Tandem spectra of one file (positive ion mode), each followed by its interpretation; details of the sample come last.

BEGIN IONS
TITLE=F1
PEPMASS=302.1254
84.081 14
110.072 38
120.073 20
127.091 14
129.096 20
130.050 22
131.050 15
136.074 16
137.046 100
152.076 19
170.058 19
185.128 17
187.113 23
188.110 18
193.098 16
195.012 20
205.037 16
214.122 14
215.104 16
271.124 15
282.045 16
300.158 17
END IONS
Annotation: Fragments with one fitting formula: 137.046 C5H5N4O+, 130.050 C5H8NO3+, 84.081 C5H10N+. RT = 32 s

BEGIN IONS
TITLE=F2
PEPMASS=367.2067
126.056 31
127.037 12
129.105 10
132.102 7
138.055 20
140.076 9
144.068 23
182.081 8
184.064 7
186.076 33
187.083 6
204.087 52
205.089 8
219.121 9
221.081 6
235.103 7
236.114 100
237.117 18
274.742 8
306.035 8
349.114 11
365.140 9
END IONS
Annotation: Fragments with one fitting formula: 138.055 C7H8NO2+, 132.102 C6H14NO2+. Formula candidates: C15H31N2O8+ (50% of fragment height). RT = 35 s

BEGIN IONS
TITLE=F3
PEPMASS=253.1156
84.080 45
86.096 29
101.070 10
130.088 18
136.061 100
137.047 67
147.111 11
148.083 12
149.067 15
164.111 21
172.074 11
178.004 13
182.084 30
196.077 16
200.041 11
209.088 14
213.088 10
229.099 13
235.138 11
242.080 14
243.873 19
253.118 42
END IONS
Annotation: Fragments with one fitting formula: 86.096 C5H12N+, 84.080 C5H10N+. Often a marker: 86.096 (leucine or isoleucine immonium), 84.080 (lysine or pipecolate immonium); isomers are possible. RT = 37 s

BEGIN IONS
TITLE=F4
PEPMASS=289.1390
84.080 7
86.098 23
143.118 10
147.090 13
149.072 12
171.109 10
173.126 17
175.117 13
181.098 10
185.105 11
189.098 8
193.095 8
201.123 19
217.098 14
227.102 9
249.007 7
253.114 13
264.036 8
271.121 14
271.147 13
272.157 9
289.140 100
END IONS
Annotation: Fragments with one fitting formula: 84.080 C5H10N+. Often a marker: 84.080 (lysine or pipecolate immonium); isomers are possible. RT = 38 s

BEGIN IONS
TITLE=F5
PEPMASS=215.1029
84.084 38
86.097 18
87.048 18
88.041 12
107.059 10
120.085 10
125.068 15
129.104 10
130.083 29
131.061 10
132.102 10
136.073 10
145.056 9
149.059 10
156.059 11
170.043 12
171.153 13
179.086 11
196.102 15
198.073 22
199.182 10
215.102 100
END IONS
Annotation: Neutral losses: C3H2O3 to 129.104. Fragments with one fitting formula: 132.102 C6H14NO2+, 86.097 C5H12N+. Often a marker: 86.097 (leucine or isoleucine immonium); isomers are possible. RT = 38 s

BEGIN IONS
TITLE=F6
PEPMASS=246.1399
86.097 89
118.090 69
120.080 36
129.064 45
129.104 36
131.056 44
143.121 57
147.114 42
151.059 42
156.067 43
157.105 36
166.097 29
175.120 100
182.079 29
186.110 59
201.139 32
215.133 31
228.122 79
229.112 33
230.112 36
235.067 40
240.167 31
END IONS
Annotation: No confident match or formula. RT = 40 s

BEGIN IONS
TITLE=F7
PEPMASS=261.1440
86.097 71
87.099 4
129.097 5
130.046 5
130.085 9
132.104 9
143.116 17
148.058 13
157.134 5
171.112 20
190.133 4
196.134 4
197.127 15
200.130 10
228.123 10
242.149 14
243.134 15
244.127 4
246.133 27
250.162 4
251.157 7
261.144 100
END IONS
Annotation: Ion C11H21N2O5+, likely [M+H]+ of C11H20N2O5; structure open. RT = 41 s

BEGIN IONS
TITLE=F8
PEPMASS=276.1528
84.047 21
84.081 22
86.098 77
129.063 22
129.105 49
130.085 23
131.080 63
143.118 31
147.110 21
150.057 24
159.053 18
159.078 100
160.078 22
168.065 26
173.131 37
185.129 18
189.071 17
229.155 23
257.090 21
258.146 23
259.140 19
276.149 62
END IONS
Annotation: Neutral losses: C5H7NO3 to 147.110. Fragments with one fitting formula: 84.081 C5H10N+. Often a marker: 84.081 (lysine or pipecolate immonium); isomers are possible. RT = 42 s

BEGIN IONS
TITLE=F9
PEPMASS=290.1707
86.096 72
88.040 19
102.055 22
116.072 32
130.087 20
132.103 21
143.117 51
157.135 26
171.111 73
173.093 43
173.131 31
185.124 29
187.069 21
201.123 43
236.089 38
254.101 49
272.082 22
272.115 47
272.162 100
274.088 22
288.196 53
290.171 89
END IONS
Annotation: Fragments with one fitting formula: 102.055 C4H8NO2+, 86.096 C5H12N+. Often a marker: 86.096 (leucine or isoleucine immonium); isomers are possible. RT = 42 s

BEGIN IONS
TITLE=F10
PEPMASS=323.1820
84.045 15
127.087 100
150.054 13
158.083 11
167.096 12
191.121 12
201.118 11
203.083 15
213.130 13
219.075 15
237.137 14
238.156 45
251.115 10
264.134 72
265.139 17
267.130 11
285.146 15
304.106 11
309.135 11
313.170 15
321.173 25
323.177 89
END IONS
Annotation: Fragments with one fitting formula: 127.087 C6H11N2O+, 84.045 C4H6NO+. Often a marker: 84.045 (glutamate or glutamine fragment); isomers are possible. RT = 44 s

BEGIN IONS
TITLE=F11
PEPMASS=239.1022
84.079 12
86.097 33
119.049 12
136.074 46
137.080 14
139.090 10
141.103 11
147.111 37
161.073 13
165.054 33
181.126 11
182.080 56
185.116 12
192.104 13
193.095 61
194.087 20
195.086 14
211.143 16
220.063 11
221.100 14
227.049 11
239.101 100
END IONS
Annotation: Ion formula C11H15N2O4+; adduct and structure open. RT = 46 s

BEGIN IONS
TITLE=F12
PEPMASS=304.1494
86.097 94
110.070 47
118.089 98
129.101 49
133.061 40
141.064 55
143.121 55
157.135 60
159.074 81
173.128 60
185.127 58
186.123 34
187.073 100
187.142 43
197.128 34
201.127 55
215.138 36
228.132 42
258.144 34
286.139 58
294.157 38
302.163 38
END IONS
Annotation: Neutral losses: H2O to 286.139, CH2O2 to 258.144. Fragments with one fitting formula: 86.097 C5H12N+. Often a marker: 86.097 (leucine or isoleucine immonium); isomers are possible. RT = 46 s

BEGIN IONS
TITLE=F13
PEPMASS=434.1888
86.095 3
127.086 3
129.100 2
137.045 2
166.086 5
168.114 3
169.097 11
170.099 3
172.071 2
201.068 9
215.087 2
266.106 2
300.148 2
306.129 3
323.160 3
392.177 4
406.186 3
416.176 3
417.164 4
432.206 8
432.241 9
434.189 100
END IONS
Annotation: Neutral losses: NH3 to 417.164, C2H2O to 392.177. Fragments with one fitting formula: 172.071 C6H10N3O3+, 169.097 C8H13N2O2+. RT = 49 s

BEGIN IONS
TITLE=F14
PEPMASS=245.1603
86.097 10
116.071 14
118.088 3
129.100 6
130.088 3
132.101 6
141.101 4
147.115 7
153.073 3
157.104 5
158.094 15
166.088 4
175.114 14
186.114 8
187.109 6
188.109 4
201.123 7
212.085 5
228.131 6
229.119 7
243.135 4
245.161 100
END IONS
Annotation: Ion formula probably C10H21N4O3+. RT = 49 s

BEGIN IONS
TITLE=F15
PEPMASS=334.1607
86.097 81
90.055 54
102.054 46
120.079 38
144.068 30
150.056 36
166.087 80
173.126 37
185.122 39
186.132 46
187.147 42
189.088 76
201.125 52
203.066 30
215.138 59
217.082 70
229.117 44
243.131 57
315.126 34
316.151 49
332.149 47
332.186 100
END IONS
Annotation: Neutral losses: H2O to 316.151. Fragments with one fitting formula: 102.054 C4H8NO2+, 90.055 C3H8NO2+, 86.097 C5H12N+. Often a marker: 86.097 (leucine or isoleucine immonium); isomers are possible. RT = 50 s

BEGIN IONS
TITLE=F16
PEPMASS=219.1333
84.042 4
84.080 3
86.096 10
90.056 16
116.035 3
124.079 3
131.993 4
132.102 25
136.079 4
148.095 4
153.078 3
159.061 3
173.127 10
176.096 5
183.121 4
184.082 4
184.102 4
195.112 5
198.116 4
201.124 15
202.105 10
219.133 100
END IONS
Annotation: Ion C9H19N2O4+, likely [M+H]+ of C9H18N2O4; structure open. RT = 56 s

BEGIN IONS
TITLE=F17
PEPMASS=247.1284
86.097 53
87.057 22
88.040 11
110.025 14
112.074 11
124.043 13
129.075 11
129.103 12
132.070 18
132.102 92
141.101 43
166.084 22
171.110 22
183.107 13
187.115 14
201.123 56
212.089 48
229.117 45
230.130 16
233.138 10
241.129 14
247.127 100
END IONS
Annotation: Neutral losses: H2O to 229.117, CH2O2 to 201.123. Formula candidates: C10H19N2O5+ (40% of fragment height). Top candidate: [M+H]+ of C10H18N2O5. Assuming C10H19N2O5+: fragments: 229.117 C10H17N2O4+, 201.123 C9H17N2O3+, 132.102 C6H14NO2+, 88.040 C3H6NO2+, 86.097 C5H12N+. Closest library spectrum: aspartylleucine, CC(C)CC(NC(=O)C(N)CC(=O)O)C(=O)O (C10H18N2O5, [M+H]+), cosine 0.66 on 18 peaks; too weak to name it. RT = 58 s

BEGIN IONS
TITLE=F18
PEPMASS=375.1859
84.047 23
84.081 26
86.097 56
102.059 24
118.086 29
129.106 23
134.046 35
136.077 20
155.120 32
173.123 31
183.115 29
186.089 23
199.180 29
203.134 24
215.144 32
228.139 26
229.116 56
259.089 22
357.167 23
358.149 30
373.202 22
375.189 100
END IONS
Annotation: Fragments with one fitting formula: 134.046 C5H4N5+, 118.086 C5H12NO2+, 86.097 C5H12N+, 84.081 C5H10N+. Often a marker: 86.097 (leucine or isoleucine immonium), 84.081 (lysine or pipecolate immonium); isomers are possible. RT = 59 s

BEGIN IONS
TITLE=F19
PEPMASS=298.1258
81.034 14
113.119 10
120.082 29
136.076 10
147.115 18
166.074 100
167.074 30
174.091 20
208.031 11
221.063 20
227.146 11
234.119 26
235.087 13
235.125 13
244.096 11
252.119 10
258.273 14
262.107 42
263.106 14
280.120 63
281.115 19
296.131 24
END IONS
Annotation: Neutral losses: CH2O2 to 252.119. Fragments with one fitting formula: 136.076 C8H10NO+, 81.034 C5H5O+. RT = 60 s

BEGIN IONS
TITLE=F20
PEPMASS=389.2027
84.045 34 C4H6NO+
86.097 59 C5H12N+
90.056 19 C3H8NO2+
102.056 20
130.051 21 C5H8NO3+
141.067 17
143.119 29
147.111 18
148.059 54
173.094 22 C10H11N3+•
176.111 18
185.092 25 C8H13N2O3+
189.123 33 C8H17N2O3+
197.128 20 C10H17N2O2+ (loss of C6H12N2O5)
201.089 63 C11H11N3O+•
215.139 21 C10H19N2O3+ (loss of C6H10N2O4)
229.118 28 C10H17N2O4+ (loss of C6H12N2O3)
233.151 17
242.149 21 C11H20N3O3+ (loss of C5H9NO4)
260.162 24
300.156 22 C13H22N3O5+ (loss of C3H7NO2)
389.202 100 C16H29N4O7+ (precursor)
END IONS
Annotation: Ion formula probably C16H29N4O7+. (p = 0.59). RT = 61 s

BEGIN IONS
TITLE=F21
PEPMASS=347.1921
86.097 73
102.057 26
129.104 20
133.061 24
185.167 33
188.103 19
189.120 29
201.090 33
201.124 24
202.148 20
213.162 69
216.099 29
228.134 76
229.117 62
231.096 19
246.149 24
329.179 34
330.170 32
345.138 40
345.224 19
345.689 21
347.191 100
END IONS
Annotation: Ion formula probably C14H27N4O6+. RT = 62 s

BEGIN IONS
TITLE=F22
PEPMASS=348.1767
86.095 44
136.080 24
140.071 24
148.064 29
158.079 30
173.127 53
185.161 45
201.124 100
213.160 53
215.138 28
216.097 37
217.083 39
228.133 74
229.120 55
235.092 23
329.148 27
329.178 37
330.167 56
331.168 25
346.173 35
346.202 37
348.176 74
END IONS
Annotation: Neutral losses: H2O to 330.167. Fragments with one fitting formula: 140.071 C7H10NO2+. RT = 65 s

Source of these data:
Sample origin: Mus musculus
Acquired on: Bruker impact HD (Q-TOF)
Preparation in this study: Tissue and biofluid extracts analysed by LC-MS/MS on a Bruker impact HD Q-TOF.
Time: embryonic day 17.5
Treatment: saline (vehicle control)
Data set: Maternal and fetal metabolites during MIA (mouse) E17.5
